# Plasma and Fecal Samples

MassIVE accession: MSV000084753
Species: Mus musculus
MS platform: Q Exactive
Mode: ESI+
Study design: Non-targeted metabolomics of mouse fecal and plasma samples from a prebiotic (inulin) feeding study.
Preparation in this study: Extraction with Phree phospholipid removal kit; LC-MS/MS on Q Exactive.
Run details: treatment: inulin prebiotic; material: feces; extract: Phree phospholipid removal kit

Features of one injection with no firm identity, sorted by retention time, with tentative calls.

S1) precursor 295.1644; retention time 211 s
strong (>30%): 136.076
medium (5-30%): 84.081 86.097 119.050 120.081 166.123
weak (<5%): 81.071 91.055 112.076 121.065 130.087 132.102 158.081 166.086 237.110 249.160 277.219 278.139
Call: C15H23N2O4+; most likely C15H22N2O4 as [M+H]+. No structure assigned. (p = 0.94).
Candidates for C15H22N2O4 [M+H]+, with the chance of each: H-Tyr-Ile-OH, CCC(C)C(NC(=O)C(N)Cc1ccc(O)cc1)C(=O)O: 0.23; H-Tyr-Leu-OH, CC(C)CC(NC(=O)C(N)Cc1ccc(O)cc1)C(=O)O: 0.12; not listed: 0.65
Peak formulas, by exact mass: m/z 84.081 C5H10N+; m/z 86.097 C5H12N+; m/z 91.055 C7H7+; m/z 119.050 C8H7O+; m/z 120.081 C8H10N+; m/z 121.065 C8H9O+; m/z 136.076 C8H10NO+; m/z 166.123 C10H16NO+

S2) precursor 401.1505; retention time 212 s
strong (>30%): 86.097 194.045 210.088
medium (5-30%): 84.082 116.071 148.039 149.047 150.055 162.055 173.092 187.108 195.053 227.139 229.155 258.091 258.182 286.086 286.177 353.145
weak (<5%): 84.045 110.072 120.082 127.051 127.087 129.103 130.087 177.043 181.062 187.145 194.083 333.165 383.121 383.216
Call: By mass alone: 173.092 C7H13N2O3+, 116.071 C5H10NO2+, 86.097 C5H12N+, 84.082 C5H10N+.

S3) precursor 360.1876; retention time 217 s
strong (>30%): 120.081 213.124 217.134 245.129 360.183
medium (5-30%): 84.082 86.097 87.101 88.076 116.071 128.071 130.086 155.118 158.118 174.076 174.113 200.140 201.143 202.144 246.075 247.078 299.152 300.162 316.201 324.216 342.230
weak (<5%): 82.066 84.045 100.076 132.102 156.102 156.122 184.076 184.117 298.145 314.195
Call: By mass alone: 158.118 C8H16NO2+, 128.071 C6H10NO2+, 120.081 C8H10N+, 116.071 C5H10NO2+, 100.076 C5H10NO+, 88.076 C4H10NO+, 86.097 C5H12N+, 84.082 C5H10N+, 82.066 C5H8N+.

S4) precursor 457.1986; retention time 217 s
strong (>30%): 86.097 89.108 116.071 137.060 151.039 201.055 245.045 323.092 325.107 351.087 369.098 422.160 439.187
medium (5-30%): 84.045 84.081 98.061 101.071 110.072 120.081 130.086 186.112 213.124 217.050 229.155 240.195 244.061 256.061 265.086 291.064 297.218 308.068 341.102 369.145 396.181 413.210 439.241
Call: Tentative composition C24H29N2O7+. (p = 0.80).
Peak formulas, by exact mass: m/z 84.045 C4H6NO+; m/z 84.081 C5H10N+; m/z 86.097 C5H12N+; m/z 89.108 C4H13N2+; m/z 98.061 C5H8NO+; m/z 101.071 C4H9N2O+; m/z 116.071 C5H10NO2+; m/z 120.081 C8H10N+; m/z 130.086 C6H12NO2+; m/z 137.060 C8H9O2+; m/z 151.039 C8H7O3+; m/z 186.112 C9H16NO3+; m/z 201.055 C12H9O3+; m/z 213.124 C10H17N2O3+; m/z 217.050 C12H9O4+; m/z 229.155 C11H21N2O3+; m/z 244.061 C13H10NO4+; m/z 245.045 C13H9O5+; m/z 256.061 C14H10NO4+; m/z 265.086 C17H13O3+; m/z 308.068 C18H12O5+•; m/z 323.092 C19H15O5+; m/z 325.107 C19H17O5+; m/z 341.102 C19H17O6+; m/z 369.098 C20H17O7+; m/z 369.145 C20H21N2O5+; m/z 396.181 C23H26NO5+; m/z 413.210 C23H29N2O5+; m/z 422.160 C24H24NO6+; m/z 439.187 C24H27N2O6+

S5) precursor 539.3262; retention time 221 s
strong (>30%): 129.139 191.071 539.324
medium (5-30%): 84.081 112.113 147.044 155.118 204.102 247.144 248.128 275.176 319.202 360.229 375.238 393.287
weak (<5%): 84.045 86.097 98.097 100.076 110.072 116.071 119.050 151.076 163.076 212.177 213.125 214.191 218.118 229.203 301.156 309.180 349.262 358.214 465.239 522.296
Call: C30H43N4O5+; most likely C30H42N4O5 as [M+H]+. No structure assigned. (p = 0.80).
Candidates for C30H42N4O5 [M+H]+, with the chance of each: COc1ccc(C=CC(=O)N2CCCCNCCCNC(c3ccc(O)cc3)CC(=O)NCCC2)cc1OC (in silico): 0.11; not listed: 0.89
Peak formulas, by exact mass: m/z 84.081 C5H10N+; m/z 98.097 C6H12N+; m/z 100.076 C5H10NO+; m/z 112.113 C7H14N+; m/z 116.071 C5H10NO2+; m/z 119.050 C8H7O+; m/z 129.139 C7H17N2+; m/z 147.044 C9H7O2+; m/z 151.076 C9H11O2+; m/z 155.118 C8H15N2O+; m/z 191.071 C11H11O3+; m/z 204.102 C12H14NO2+; m/z 214.191 C11H24N3O+; m/z 218.118 C13H16NO2+; m/z 229.203 C11H25N4O+; m/z 247.144 C14H19N2O2+; m/z 248.128 C14H18NO3+; m/z 275.176 C16H23N2O2+; m/z 301.156 C17H21N2O3+; m/z 319.202 C18H27N2O3+; m/z 360.229 C20H30N3O3+; m/z 375.238 C20H31N4O3+; m/z 393.287 C21H37N4O3+; m/z 465.239 C27H33N2O5+; m/z 539.324 C30H43N4O5+ (precursor)

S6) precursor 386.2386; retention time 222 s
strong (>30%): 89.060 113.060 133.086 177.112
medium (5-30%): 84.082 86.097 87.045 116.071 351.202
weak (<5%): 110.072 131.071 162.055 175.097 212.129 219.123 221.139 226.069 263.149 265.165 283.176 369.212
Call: C16H36NO9+; most likely C16H32O9 as [M+NH4]+. No structure assigned. A better scan would help confirm this. (p = 0.92).
Peak formulas, by exact mass: m/z 87.045 C4H7O2+; m/z 89.060 C4H9O2+; m/z 113.060 C6H9O2+; m/z 131.071 C6H11O3+; m/z 133.086 C6H13O3+; m/z 177.112 C8H17O4+; m/z 283.176 C12H27O7+; m/z 351.202 C16H31O8+

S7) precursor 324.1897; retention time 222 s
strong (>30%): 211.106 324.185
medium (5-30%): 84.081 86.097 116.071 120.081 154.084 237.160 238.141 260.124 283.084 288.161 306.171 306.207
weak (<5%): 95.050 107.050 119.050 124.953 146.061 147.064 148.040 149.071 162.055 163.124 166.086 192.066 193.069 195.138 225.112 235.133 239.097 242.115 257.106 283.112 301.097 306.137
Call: By mass alone: 120.081 C8H10N+, 116.071 C5H10NO2+, 107.050 C7H7O+, 95.050 C6H7O+, 86.097 C5H12N+, 84.081 C5H10N+.

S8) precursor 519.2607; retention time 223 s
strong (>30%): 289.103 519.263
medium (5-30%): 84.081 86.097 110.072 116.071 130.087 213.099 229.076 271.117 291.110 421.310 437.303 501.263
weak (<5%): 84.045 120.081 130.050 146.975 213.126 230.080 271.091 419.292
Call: By mass alone: 130.087 C6H12NO2+, 130.050 C5H8NO3+, 120.081 C8H10N+, 116.071 C5H10NO2+, 86.097 C5H12N+, 84.081 C5H10N+, 84.045 C4H6NO+.

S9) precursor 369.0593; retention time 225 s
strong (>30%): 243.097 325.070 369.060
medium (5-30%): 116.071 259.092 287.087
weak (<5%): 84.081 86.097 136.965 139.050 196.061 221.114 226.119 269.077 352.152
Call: Tentative formulas, best first: C11H17N2O10S+ (score 0.13, explains 86%). Mass differences fit CO2 to 325.070. By mass alone: 116.071 C5H10NO2+.

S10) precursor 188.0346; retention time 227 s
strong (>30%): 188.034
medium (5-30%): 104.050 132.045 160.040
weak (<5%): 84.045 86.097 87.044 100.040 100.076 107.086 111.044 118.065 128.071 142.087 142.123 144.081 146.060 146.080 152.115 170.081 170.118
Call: C10H6NO3+; most likely C10H5NO3 as [M+H]+. No structure assigned. (p = 0.78).
Peak formulas, by exact mass: m/z 104.050 C7H6N+; m/z 132.045 C8H6NO+; m/z 160.040 C9H6NO2+; m/z 188.034 C10H6NO3+ (precursor)

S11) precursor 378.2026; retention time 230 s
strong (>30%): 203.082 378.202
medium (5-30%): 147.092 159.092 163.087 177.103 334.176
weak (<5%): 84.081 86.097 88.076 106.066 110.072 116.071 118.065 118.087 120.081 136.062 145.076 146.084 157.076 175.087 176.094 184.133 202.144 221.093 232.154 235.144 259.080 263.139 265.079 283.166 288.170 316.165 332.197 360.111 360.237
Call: Tentative composition C19H28N3O5+. This ion alone may not settle the call. (p = 0.51).
Peak formulas, by exact mass: m/z 84.081 C5H10N+; m/z 86.097 C5H12N+; m/z 88.076 C4H10NO+; m/z 106.066 C7H8N+; m/z 116.071 C5H10NO2+; m/z 120.081 C8H10N+; m/z 145.076 C9H9N2+; m/z 147.092 C9H11N2+; m/z 159.092 C10H11N2+; m/z 163.087 C9H11N2O+; m/z 175.087 C10H11N2O+; m/z 177.103 C10H13N2O+; m/z 184.133 C10H18NO2+; m/z 202.144 C10H20NO3+; m/z 203.082 C11H11N2O2+; m/z 316.165 C17H22N3O3+; m/z 332.197 C18H26N3O3+; m/z 334.176 C17H24N3O4+; m/z 378.202 C19H28N3O5+ (precursor)

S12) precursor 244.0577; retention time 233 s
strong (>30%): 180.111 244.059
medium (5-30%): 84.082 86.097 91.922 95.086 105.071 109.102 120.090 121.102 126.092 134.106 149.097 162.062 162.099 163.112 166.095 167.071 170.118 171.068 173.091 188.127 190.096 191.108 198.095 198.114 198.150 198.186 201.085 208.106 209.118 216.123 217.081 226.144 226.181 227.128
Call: The ion is C11H11NNaO4+. This ion alone may not settle the call.

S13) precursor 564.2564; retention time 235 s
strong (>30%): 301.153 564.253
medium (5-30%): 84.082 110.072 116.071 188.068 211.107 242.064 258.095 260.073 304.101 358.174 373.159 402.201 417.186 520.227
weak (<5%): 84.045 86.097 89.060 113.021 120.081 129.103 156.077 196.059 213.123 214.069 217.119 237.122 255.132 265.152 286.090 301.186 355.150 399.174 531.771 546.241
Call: C25H39N3NaO10+; most likely C25H39N3O10 as [M+Na]+. No structure assigned. This ion alone may not settle the call. (p = 0.82).
Peak formulas, by exact mass: m/z 84.045 C4H6NO+; m/z 84.082 C5H10N+; m/z 86.097 C5H12N+; m/z 89.060 C4H9O2+; m/z 110.072 C5H8N3+; m/z 113.021 C3H6NaO3+; m/z 116.071 C5H10NO2+; m/z 120.081 C8H10N+; m/z 129.103 C6H13N2O+; m/z 156.077 C6H10N3O2+; m/z 188.068 C9H11NNaO2+; m/z 196.059 C7H11NNaO4+; m/z 211.107 C8H16N2NaO3+; m/z 213.123 C10H17N2O3+; m/z 214.069 C7H13NNaO5+; m/z 217.119 C9H17N2O4+; m/z 237.122 C10H18N2NaO3+; m/z 242.064 C8H13NNaO6+; m/z 255.132 C10H20N2NaO4+; m/z 260.073 C5H14N3O9+; m/z 265.152 C12H22N2NaO3+; m/z 301.153 C15H22N2NaO3+; m/z 358.174 C17H25N3NaO4+; m/z 373.159 C14H26N2NaO8+; m/z 399.174 C16H28N2NaO8+; m/z 402.201 C19H29N3NaO5+; m/z 546.241 C25H37N3NaO9+; m/z 564.253 C25H39N3NaO10+ (precursor)

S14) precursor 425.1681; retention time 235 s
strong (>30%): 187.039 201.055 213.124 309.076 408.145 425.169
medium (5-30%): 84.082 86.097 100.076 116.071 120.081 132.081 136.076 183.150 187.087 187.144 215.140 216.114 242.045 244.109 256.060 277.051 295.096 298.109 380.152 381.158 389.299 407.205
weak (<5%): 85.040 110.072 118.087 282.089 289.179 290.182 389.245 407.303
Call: Tentative formulas, best first: C21H26N2NaO6+ (score 0.61, explains 89%); C19H26KN6O3+ (score 0.30, explains 92%). If right, neutral C21H26N2O6, [M+Na]+. If C21H26N2NaO6+: fragments: 408.145 C21H23NNaO6+, 309.076 C18H13O5+, 298.109 C17H16NO4+, 256.060 C14H10NO4+, 242.045 C13H8NO4+, 213.124 C10H17N2O3+, 201.055 C12H9O3+, 187.144 C9H19N2O2+, 187.087 C11H11N2O+, 187.039 C11H7O3+, 183.150 C10H19N2O+, 136.076 C8H10NO+, 132.081 C9H10N+, 120.081 C8H10N+, 118.087 C5H12NO2+, 116.071 C5H10NO2+, 100.076 C5H10NO+, 86.097 C5H12N+, 85.040 C3H5N2O+, 84.082 C5H10N+.

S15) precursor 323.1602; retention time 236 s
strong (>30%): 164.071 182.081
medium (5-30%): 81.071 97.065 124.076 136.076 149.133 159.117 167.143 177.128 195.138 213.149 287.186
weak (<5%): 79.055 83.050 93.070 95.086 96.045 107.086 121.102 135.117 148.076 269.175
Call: Tentative composition C16H23N2O5+. A better scan would help confirm this. (p = 0.64).
Peak formulas, by exact mass: m/z 81.071 C6H9+; m/z 93.070 C7H9+; m/z 95.086 C7H11+; m/z 97.065 C6H9O+; m/z 124.076 C7H10NO+; m/z 135.117 C10H15+; m/z 136.076 C8H10NO+; m/z 149.133 C11H17+; m/z 159.117 C12H15+; m/z 164.071 C9H10NO2+; m/z 167.143 C11H19O+; m/z 177.128 C12H17O+; m/z 182.081 C9H12NO3+; m/z 195.138 C12H19O2+; m/z 213.149 C12H21O3+

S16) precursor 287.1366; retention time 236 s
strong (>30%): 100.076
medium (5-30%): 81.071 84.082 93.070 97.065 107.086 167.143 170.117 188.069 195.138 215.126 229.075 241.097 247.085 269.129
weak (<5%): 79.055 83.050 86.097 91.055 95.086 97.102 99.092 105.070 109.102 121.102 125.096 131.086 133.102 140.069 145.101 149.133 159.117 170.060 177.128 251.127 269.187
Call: By mass alone: 107.086 C8H11+, 100.076 C5H10NO+, 97.065 C6H9O+, 93.070 C7H9+, 84.082 C5H10N+, 81.071 C6H9+.
